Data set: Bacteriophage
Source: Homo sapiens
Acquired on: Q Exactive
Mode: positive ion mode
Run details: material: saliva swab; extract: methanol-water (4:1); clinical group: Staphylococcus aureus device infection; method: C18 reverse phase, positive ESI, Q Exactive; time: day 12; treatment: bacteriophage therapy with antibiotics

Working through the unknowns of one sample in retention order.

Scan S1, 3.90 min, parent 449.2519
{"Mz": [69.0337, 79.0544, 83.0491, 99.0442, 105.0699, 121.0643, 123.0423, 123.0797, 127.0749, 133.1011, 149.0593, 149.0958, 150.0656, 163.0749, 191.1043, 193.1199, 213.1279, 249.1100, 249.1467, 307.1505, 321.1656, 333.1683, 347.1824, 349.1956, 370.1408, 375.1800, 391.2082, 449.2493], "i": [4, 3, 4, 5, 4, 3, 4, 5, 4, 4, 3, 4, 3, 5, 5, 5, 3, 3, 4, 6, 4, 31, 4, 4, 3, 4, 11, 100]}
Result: Best ion formula, uncertain: C23H38NaO7+. A better scan would help confirm this. Estimated probability 0.74.
Annotated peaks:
69.0337: C4H5O+
79.0544: C6H7+
83.0491: C5H7O+
99.0442: C5H7O2+
105.0699: C8H9+
121.0643: C8H9O+
123.0423: C5H8NaO2+
123.0797: C8H11O+
127.0749: C7H11O2+
133.1011: C10H13+
149.0593: C9H9O2+
149.0958: C10H13O+
163.0749: C10H11O2+
191.1043: C10H16NaO2+
193.1199: C10H18NaO2+
213.1279: C15H17O+
249.1100: C12H18NaO4+
249.1467: C13H22NaO3+
333.1683: C17H26NaO5+
347.1824: C18H28NaO5+
391.2082: C20H32NaO6+ loss of C3H6O
449.2493: precursor

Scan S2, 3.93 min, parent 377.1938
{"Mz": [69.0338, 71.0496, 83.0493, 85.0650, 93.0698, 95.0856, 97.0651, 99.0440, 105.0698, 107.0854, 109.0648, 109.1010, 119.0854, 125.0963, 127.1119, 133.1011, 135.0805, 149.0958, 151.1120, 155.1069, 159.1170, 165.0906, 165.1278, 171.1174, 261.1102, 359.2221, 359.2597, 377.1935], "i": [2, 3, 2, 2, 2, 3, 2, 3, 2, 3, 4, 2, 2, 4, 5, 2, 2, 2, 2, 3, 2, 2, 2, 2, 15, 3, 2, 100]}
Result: Tentatively CC(=O)OC1C(O)C(C)(O)C(C=CC(=O)O)C2(C)CCCC(C)(C)C12 (C19H30O6, [M+Na]+). Estimated probability 0.55.
Annotated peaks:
69.0338: C4H5O+
71.0496: C4H7O+
83.0493: C5H7O+
85.0650: C5H9O+
93.0698: C7H9+
95.0856: C7H11+
97.0651: C6H9O+
99.0440: C5H7O2+
105.0698: C8H9+
107.0854: C8H11+
109.0648: C7H9O+
109.1010: C8H13+
119.0854: C9H11+
125.0963: C8H13O+
127.1119: C8H15O+
133.1011: C10H13+
135.0805: C9H11O+
149.0958: C10H13O+
151.1120: C10H15O+
155.1069: C9H15O2+
159.1170: C12H15+
165.0906: C10H13O2+
165.1278: C11H17O+
171.1174: C13H15+
261.1102: C13H18NaO4+
377.1935: precursor
Chance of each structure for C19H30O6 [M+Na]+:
CC(=O)OC1C(O)C(C)(O)C(C=CC(=O)O)C2(C)CCCC(C)(C)C12, p=0.55
other, p=0.45

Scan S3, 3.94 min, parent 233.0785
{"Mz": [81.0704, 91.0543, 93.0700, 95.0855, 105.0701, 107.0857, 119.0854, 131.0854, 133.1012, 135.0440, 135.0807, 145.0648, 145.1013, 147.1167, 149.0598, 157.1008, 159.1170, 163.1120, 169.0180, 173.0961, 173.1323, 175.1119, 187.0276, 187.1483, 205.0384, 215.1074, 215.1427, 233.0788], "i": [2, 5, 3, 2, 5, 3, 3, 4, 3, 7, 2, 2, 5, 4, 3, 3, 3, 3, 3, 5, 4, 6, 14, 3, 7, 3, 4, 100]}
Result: Best ion formula, uncertain: C11H14NaO4+. A better scan would help confirm this.
